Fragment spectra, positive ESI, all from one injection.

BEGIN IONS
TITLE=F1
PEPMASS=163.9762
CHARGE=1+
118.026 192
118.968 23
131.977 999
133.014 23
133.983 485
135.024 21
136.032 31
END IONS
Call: Reads as inorganic or metal-containing ion. A better scan would help confirm this. (p = 0.61). RT = 1027 s

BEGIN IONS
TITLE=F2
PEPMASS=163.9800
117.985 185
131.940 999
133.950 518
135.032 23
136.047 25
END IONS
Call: Reads as inorganic or metal-containing ion. A better scan would help confirm this. (p = 0.78). RT = 1028 s

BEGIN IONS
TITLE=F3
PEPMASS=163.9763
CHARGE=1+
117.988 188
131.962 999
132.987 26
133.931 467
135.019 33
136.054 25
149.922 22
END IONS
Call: Reads as inorganic or metal-containing ion. A better scan would help confirm this. (p = 0.71). RT = 1029 s

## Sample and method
Source: Homo sapiens
Instrument: LTQ Orbitrap Velos (Thermo Scientific)
Preparation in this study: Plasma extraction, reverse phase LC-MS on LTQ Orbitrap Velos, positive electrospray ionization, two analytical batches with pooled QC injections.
Material: maternal plasma
Project: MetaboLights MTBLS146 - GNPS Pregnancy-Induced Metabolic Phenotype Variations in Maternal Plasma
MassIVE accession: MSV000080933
